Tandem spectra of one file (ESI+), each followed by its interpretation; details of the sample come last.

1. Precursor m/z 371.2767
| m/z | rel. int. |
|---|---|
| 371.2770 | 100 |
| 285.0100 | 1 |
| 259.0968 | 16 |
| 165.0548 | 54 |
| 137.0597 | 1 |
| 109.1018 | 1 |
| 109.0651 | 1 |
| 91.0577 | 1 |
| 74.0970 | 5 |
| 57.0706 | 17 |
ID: Composition C19H40NaO5+; not identified further. This ion alone may not settle the call. Elutes at 10.2 min.

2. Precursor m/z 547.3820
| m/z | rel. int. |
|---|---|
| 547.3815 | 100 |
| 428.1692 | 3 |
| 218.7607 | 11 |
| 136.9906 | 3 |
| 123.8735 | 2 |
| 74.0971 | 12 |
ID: Tentative composition C27H56NaO9+. This ion alone may not settle the call. Elutes at 10.2 min.

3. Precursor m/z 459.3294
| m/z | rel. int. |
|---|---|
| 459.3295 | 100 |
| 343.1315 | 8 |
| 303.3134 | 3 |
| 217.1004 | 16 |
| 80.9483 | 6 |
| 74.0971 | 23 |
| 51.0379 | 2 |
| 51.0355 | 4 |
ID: Tentative composition C23H48NaO7+. This ion alone may not settle the call. Elutes at 10.2 min.

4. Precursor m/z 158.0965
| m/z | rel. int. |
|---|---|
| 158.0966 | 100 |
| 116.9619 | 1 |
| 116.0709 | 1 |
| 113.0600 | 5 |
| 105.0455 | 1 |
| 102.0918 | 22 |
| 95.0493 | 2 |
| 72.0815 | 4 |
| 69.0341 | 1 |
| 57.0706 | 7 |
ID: No confident match or formula. Elutes at 10.3 min.

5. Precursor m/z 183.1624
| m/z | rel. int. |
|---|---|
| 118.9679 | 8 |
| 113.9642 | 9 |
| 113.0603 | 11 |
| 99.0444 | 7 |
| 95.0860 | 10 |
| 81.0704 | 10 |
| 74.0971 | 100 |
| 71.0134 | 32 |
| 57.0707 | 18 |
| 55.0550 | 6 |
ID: Small ions: 74.0971 C4H12N+. Elutes at 10.3 min.

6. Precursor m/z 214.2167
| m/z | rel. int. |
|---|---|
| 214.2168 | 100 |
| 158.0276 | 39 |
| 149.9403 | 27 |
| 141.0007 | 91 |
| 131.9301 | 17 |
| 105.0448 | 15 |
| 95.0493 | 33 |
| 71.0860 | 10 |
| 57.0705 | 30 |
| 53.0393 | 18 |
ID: Tentative composition C13H28NO+. Elutes at 10.0 min.

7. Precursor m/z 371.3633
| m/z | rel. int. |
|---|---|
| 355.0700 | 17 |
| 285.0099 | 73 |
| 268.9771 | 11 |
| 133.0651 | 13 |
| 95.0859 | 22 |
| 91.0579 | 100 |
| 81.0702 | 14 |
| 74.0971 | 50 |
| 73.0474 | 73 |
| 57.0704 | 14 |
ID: Tentative composition C22H47N2O2+. A better scan would help confirm this. Elutes at 10.1 min.

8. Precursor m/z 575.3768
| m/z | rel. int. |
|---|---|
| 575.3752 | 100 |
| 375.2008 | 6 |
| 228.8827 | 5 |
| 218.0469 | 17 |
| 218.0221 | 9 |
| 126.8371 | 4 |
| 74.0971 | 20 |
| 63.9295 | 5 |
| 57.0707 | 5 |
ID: Composition C28H56NaO10+; not identified further. This ion alone may not settle the call. Elutes at 10.2 min.

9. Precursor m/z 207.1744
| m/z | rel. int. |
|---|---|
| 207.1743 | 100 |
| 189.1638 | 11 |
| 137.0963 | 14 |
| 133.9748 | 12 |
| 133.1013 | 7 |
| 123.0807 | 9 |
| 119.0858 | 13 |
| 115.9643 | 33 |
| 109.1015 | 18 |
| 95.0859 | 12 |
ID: Ion C14H23O+, likely [M+H]+ of C14H22O; structure open. Elutes at 10.1 min.
Assigned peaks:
- m/z 95.0859 C7H11+
- m/z 109.1015 C8H13+ (loss of C6H10O)
- m/z 119.0858 C9H11+ (loss of C5H12O)
- m/z 123.0807 C8H11O+ (loss of C6H12)
- m/z 133.1013 C10H13+ (loss of C4H10O)
- m/z 137.0963 C9H13O+ (loss of C5H10)
- m/z 189.1638 C14H21+ (loss of H2O)
- m/z 207.1743 C14H23O+ (precursor)

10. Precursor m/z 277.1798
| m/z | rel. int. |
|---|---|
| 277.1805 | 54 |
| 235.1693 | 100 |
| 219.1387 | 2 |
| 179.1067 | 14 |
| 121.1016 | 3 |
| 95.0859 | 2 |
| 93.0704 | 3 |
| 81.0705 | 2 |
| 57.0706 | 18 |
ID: Tentatively (2,6-ditert-butyl-4-formylphenyl) acetate, CC(=O)Oc1c(C(C)(C)C)cc(C=O)cc1C(C)(C)C or a related isomer (C17H24O3, [M+H]+). Elutes at 10.1 min.
Structure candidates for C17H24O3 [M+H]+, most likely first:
- (2,6-ditert-butyl-4-formylphenyl) acetate, CC(=O)Oc1c(C(C)(C)C)cc(C=O)cc1C(C)(C)C, p=37%
- (2,4-ditert-butyl-6-formylphenyl) acetate, CC(=O)Oc1c(C=O)cc(C(C)(C)C)cc1C(C)(C)C, p=5%
- (3,6-ditert-butyl-2-formylphenyl) acetate, CC(=O)Oc1c(C(C)(C)C)ccc(C(C)(C)C)c1C=O, p=3%
- CC(=O)OC=C1C=C(C(C)(C)C)C(=O)C(C(C)(C)C)=C1, p=3%
- other, p=52%
Assigned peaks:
- m/z 57.0706 C4H9+
- m/z 179.1067 C11H15O2+ (loss of C6H10O)
- m/z 235.1693 C15H23O2+ (loss of C2H2O)
- m/z 277.1805 C17H25O3+ (precursor)

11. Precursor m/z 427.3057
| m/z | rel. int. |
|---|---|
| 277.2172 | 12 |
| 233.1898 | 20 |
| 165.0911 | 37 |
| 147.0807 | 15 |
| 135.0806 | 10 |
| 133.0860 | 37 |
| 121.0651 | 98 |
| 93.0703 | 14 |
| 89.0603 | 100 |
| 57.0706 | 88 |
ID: [M+H]+ of C24H42O6; best candidate, uncertain: CC(C)(C)CC(C)(C)c1ccc(OCCOCCOCCOCCOCCO)cc1. Class: Benzene and substituted derivatives. Elutes at 10.0 min.
Structure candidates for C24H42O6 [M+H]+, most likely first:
- CC(C)(C)CC(C)(C)c1ccc(OCCOCCOCCOCCOCCO)cc1, p=69%
- other, p=31%
Assigned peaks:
- m/z 57.0706 C4H9+
- m/z 93.0703 C7H9+
- m/z 121.0651 C8H9O+
- m/z 135.0806 C9H11O+
- m/z 147.0807 C10H11O+
- m/z 165.0911 C10H13O2+
- m/z 233.1898 C16H25O+
- m/z 277.2172 C18H29O2+

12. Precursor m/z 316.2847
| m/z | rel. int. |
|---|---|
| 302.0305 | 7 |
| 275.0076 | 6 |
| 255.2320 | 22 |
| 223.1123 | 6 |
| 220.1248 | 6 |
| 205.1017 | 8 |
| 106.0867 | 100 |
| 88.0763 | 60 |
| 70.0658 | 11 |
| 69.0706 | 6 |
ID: Ion C18H38NO3+, likely [M+H]+ of C18H37NO3; structure open. Class: Fatty Acyls. Elutes at 10.0 min.
Structure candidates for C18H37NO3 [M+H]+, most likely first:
- N,N-bis(2-hydroxyethyl)tetradecanamide, CCCCCCCCCCCCCC(=O)N(CCO)CCO, p=30%
- other, p=70%
Assigned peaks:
- m/z 69.0706 C5H9+
- m/z 70.0658 C4H8N+
- m/z 88.0763 C4H10NO+
- m/z 106.0867 C4H12NO2+
- m/z 255.2320 C16H31O2+ (loss of C2H7NO)

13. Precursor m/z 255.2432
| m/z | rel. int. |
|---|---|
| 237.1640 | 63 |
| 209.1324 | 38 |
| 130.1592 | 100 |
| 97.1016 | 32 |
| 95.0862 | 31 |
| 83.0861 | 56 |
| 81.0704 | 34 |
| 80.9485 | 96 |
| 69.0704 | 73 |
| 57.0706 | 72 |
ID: Tentative composition C15H31N2O+. This ion alone may not settle the call. Elutes at 10.0 min.
Assigned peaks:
- m/z 57.0706 C4H9+
- m/z 69.0704 C5H9+
- m/z 81.0704 C6H9+
- m/z 83.0861 C6H11+
- m/z 95.0862 C7H11+
- m/z 97.1016 C7H13+
- m/z 130.1592 C8H20N+

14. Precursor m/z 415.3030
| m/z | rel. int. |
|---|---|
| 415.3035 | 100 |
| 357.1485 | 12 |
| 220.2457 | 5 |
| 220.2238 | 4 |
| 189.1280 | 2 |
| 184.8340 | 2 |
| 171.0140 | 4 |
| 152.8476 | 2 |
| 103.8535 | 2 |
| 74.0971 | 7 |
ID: Composition C21H44NaO6+; not identified further. This ion alone may not settle the call. Elutes at 10.2 min.

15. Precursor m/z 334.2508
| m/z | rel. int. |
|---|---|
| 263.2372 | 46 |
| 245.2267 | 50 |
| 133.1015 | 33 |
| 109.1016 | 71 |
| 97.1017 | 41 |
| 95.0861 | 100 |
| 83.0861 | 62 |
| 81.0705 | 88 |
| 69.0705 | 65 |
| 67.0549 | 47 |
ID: Small ions: 133.1015 C10H13+, 109.1016 C8H13+, 97.1017 C7H13+, 95.0861 C7H11+, 83.0861 C6H11+, 81.0705 C6H9+, 69.0705 C5H9+, 67.0549 C5H7+. Elutes at 10.1 min.

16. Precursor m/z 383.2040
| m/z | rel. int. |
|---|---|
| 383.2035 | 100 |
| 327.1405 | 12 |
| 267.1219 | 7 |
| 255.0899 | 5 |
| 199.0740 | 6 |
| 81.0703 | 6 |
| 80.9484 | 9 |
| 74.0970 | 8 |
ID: Tentative composition C18H32NaO7+. Elutes at 10.2 min.

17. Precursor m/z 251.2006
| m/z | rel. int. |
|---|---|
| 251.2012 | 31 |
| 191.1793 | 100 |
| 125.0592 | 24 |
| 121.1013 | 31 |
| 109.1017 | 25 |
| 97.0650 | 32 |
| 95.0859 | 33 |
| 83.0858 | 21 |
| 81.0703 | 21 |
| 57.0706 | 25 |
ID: [M+H]+ of C16H26O2, probably Sclareolide, CC1(C)CCCC2(C)C1CCC1(C)OC(=O)CC12. Elutes at 10.2 min.
Structure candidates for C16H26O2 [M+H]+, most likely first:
- Sclareolide, CC1(C)CCCC2(C)C1CCC1(C)OC(=O)CC12, p=78%
- other, p=22%
Assigned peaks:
- m/z 57.0706 C4H9+
- m/z 81.0703 C6H9+
- m/z 83.0858 C6H11+
- m/z 95.0859 C7H11+
- m/z 97.0650 C6H9O+
- m/z 109.1017 C8H13+
- m/z 121.1013 C9H13+
- m/z 125.0592 C7H9O2+
- m/z 191.1793 C14H23+ (loss of C2H4O2)
- m/z 251.2012 C16H27O2+ (precursor)

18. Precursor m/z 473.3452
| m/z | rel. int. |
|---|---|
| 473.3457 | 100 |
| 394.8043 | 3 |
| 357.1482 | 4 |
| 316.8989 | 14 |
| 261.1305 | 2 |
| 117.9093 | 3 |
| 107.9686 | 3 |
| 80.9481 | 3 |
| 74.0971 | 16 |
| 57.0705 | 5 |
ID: Tentative composition C24H50NaO7+. Elutes at 10.2 min.

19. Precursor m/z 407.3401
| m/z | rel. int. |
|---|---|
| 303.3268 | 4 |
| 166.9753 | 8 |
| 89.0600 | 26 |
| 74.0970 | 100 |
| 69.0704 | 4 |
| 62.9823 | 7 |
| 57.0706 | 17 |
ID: Small ions: 89.0600 C4H9O2+, 74.0970 C4H12N+. Elutes at 10.1 min.

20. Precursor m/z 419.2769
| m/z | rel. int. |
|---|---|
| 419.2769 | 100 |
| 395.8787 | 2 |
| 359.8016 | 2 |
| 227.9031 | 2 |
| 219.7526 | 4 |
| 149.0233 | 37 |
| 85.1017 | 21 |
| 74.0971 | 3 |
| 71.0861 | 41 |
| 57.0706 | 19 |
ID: Small ions: 85.1017 C6H13+, 74.0971 C4H12N+, 71.0861 C5H11+. Elutes at 10.4 min.

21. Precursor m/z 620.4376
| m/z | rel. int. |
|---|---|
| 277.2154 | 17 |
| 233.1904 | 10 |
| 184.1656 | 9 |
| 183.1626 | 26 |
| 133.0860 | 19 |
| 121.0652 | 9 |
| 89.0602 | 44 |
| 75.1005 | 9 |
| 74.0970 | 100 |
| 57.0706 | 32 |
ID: Composition C32H62NO10+; not identified further. A better scan would help confirm this. Elutes at 10.0 min.
Assigned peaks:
- m/z 57.0706 C4H9+
- m/z 89.0602 C4H9O2+
- m/z 121.0652 C8H9O+
- m/z 133.0860 C6H13O3+
- m/z 233.1904 C16H25O+

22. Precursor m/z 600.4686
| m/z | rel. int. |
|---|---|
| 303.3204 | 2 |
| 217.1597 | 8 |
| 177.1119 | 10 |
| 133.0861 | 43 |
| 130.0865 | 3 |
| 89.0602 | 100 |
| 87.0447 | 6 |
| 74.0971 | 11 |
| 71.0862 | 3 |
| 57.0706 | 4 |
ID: [M+NH4]+ of C30H62O10; probably Polidocanol, CCCCCCCCCCCCOCCOCCOCCOCCOCCOCCOCCOCCOCCO or a near isomer. Class: Organooxygen compounds. Elutes at 10.3 min.
Structure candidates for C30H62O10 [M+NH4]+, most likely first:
- Polidocanol, CCCCCCCCCCCCOCCOCCOCCOCCOCCOCCOCCOCCOCCO, p=87%
- other, p=13%
Assigned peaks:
- m/z 87.0447 C4H7O2+
- m/z 89.0602 C4H9O2+
- m/z 133.0861 C6H13O3+
- m/z 177.1119 C8H17O4+
- m/z 217.1597 C15H21O+

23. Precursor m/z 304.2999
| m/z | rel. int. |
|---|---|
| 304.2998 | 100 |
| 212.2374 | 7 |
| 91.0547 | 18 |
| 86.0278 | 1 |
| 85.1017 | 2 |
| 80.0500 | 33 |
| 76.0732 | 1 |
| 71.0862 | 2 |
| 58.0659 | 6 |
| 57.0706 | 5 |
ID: [M]+ of C21H38N; probably Benzododecinium, CCCCCCCCCCCC[N+](C)(C)Cc1ccccc1 or a near isomer. Elutes at 10.4 min.
Structure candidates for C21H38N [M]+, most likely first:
- Benzododecinium, CCCCCCCCCCCC[N+](C)(C)Cc1ccccc1, p=70%
- Cetylpyridinium, CCCCCCCCCCCCCCCC[n+]1ccccc1, p=6%
- other, p=24%
Assigned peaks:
- m/z 57.0706 C4H9+
- m/z 58.0659 C3H8N+
- m/z 71.0862 C5H11+
- m/z 80.0500 C5H6N+
- m/z 85.1017 C6H13+
- m/z 91.0547 C7H7+
- m/z 212.2374 C14H30N+ (loss of C7H8)
- m/z 304.2998 C21H38N+ (precursor)

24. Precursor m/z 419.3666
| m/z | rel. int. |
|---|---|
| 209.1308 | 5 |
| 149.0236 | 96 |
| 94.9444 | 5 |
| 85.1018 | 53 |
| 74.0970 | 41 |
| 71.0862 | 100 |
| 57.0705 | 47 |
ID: Small ions: 85.1018 C6H13+, 74.0970 C4H12N+, 71.0862 C5H11+, 57.0705 C4H9+. Elutes at 10.2 min.

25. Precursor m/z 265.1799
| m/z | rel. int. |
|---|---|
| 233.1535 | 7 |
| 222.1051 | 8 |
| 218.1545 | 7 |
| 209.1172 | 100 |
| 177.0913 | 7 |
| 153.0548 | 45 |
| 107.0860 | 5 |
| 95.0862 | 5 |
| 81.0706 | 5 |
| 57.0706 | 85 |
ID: [M+H]+ of C16H24O3; best candidate, uncertain: Methyl 3,5-di-tert-butyl-4-hydroxybenzoate, COC(=O)c1cc(C(C)(C)C)c(O)c(C(C)(C)C)c1. Class: Benzene and substituted derivatives. Elutes at 10.3 min.
Structure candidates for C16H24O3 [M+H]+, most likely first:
- Methyl 3,5-di-tert-butyl-4-hydroxybenzoate, COC(=O)c1cc(C(C)(C)C)c(O)c(C(C)(C)C)c1, p=51%
- other, p=49%
Assigned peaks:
- m/z 57.0706 C4H9+
- m/z 81.0706 C6H9+
- m/z 95.0862 C7H11+
- m/z 107.0860 C8H11+
- m/z 153.0548 C8H9O3+
- m/z 177.0913 C11H13O2+ (loss of C5H12O)
- m/z 209.1172 C12H17O3+ (loss of C4H8)
- m/z 233.1535 C15H21O2+ (loss of CH4O)

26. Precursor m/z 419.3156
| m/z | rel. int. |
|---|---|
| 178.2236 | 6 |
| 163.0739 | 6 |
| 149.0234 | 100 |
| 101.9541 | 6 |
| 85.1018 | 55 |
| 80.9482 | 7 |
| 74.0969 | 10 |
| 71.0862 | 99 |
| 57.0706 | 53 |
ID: Ion C26H43O4+, likely [M+H]+ of C26H42O4; structure open. Class: Benzene and substituted derivatives. Elutes at 10.3 min.
Structure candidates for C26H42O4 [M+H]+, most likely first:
- Diisononyl phthalate, CC(C)CCCCCCOC(=O)c1ccccc1C(=O)OCCCCCCC(C)C, p=30%
- Bis(3,5,5-trimethylhexyl) phthalate, CC(CCOC(=O)c1ccccc1C(=O)OCCC(C)CC(C)(C)C)CC(C)(C)C, p=5%
- bis(2,4-dimethylheptyl) benzene-1,2-dicarboxylate, CCCC(C)CC(C)COC(=O)c1ccccc1C(=O)OCC(C)CC(C)CCC, p=3%
- other, p=62%
Assigned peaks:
- m/z 57.0706 C4H9+
- m/z 71.0862 C5H11+
- m/z 85.1018 C6H13+
- m/z 149.0234 C8H5O3+

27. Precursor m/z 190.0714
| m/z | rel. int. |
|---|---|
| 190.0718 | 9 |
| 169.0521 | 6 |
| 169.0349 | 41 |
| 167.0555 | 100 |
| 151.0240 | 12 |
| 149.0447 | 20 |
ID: Likely siloxane background ion. Elutes at 10.2 min.

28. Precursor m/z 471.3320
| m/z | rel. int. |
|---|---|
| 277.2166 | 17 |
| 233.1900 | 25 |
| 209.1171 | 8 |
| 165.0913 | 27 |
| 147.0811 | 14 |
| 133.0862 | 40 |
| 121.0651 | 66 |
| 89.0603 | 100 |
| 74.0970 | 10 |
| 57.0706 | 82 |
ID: [M+H]+ of C26H46O7, probably CC(C)(C)CC(C)(C)c1ccc(OCCOCCOCCOCCOCCOCCO)cc1. Class: Benzene and substituted derivatives. Elutes at 10.0 min.
Structure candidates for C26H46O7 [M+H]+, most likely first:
- CC(C)(C)CC(C)(C)c1ccc(OCCOCCOCCOCCOCCOCCO)cc1, p=77%
- other, p=23%
Assigned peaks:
- m/z 57.0706 C4H9+ from *C(C)(C)C
- m/z 121.0651 C8H9O+
- m/z 147.0811 C10H11O+
- m/z 165.0913 C10H13O2+
- m/z 209.1171 C12H17O3+
- m/z 233.1900 C16H25O+ from *CCOc1ccc(C(C)(C)CC(C)(C)C)cc1
- m/z 277.2166 C18H29O2+ from *CCOCCOc1ccc(C(C)(C)CC(C)(C)C)cc1

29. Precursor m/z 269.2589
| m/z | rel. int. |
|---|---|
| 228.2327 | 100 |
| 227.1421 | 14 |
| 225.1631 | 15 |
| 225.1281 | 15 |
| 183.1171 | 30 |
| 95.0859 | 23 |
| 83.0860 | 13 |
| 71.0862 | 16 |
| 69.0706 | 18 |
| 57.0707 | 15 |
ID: Tentative composition C16H33N2O+. This ion alone may not settle the call. Elutes at 10.3 min.
Assigned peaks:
- m/z 57.0707 C4H9+
- m/z 69.0706 C5H9+
- m/z 71.0862 C5H11+
- m/z 83.0860 C6H11+
- m/z 95.0859 C7H11+
- m/z 228.2327 C14H30NO+ (loss of C2H3N)

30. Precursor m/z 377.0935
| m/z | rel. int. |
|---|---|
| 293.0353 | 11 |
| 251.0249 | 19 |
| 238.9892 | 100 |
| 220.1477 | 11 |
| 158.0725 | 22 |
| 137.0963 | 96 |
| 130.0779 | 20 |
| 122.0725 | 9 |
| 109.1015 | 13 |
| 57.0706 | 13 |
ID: Small ions: 137.0963 C9H13O+, 109.1015 C8H13+. Elutes at 10.0 min.

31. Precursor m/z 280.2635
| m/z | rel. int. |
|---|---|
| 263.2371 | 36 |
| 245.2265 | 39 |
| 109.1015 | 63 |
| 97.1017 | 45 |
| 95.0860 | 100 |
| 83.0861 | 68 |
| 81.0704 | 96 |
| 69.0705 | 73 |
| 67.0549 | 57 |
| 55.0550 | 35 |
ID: Tentatively the lipid FA 18:2 amide (C18H33NO, [M+H]+). Elutes at 10.1 min.
Assigned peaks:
- m/z 55.0550 C4H7+
- m/z 67.0549 C5H7+
- m/z 69.0705 C5H9+
- m/z 81.0704 C6H9+
- m/z 83.0861 C6H11+
- m/z 95.0860 C7H11+
- m/z 97.1017 C7H13+
- m/z 109.1015 C8H13+
- m/z 245.2265 C18H29+ (loss of H2O + NH3)
- m/z 263.2371 C18H31O+ (loss of NH3)

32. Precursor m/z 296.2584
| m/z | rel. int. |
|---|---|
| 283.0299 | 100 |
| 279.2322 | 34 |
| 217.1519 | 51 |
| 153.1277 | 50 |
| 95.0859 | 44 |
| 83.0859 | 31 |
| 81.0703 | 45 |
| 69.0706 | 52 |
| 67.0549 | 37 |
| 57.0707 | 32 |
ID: Ion C18H34NO2+, likely [M+NH4]+ of C18H30O2; structure open. Elutes at 10.2 min.
Assigned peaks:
- m/z 57.0707 C4H9+
- m/z 67.0549 C5H7+
- m/z 69.0706 C5H9+
- m/z 81.0703 C6H9+
- m/z 83.0859 C6H11+
- m/z 95.0859 C7H11+
- m/z 153.1277 C10H17O+
- m/z 279.2322 C18H31O2+ (loss of NH3)

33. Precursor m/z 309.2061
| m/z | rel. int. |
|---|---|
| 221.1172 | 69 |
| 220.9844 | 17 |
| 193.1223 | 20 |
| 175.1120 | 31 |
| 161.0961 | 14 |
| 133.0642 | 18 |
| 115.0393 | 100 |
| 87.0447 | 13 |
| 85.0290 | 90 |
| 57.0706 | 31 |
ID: Ion C18H29O4+, likely [M+H]+ of C18H28O4; structure open. Elutes at 10.0 min.
Assigned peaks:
- m/z 57.0706 C4H9+
- m/z 85.0290 C4H5O2+
- m/z 87.0447 C4H7O2+
- m/z 115.0393 C5H7O3+
- m/z 161.0961 C11H13O+
- m/z 175.1120 C12H15O+
- m/z 193.1223 C12H17O2+
- m/z 221.1172 C13H17O3+ (loss of C5H12O)

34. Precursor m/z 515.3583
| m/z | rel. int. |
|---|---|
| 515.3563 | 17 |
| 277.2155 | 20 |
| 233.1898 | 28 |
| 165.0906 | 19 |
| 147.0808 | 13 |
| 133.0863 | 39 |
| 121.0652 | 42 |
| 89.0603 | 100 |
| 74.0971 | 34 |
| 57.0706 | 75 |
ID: [M+H]+ of C28H50O8, probably CC(C)(C)CC(C)(C)c1ccc(OCCOCCOCCOCCOCCOCCOCCO)cc1. Class: Benzene and substituted derivatives. Elutes at 10.0 min.
Structure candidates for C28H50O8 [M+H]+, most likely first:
- CC(C)(C)CC(C)(C)c1ccc(OCCOCCOCCOCCOCCOCCOCCO)cc1, p=71%
- other, p=29%
Assigned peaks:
- m/z 57.0706 C4H9+ from *C(C)(C)C
- m/z 121.0652 C8H9O+
- m/z 147.0808 C10H11O+
- m/z 165.0906 C10H13O2+
- m/z 233.1898 C16H25O+ from *CCOc1ccc(C(C)(C)CC(C)(C)C)cc1
- m/z 515.3563 C28H51O8+ (precursor)

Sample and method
Source given for the study: environmental samples
Instrument: Q Exactive HF
Preparation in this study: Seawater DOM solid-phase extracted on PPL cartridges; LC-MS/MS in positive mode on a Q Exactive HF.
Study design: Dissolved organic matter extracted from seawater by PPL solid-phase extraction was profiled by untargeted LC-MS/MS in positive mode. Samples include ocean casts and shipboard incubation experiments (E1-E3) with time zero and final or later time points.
Method: LC-MS/MS positive mode, Q Exactive HF
Extract: PPL solid-phase extraction
Material: seawater dissolved organic matter
Setting: ocean cast 12
Dataset: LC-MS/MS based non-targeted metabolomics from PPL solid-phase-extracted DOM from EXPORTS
Tags: DOM, LC-MS/MS
Repository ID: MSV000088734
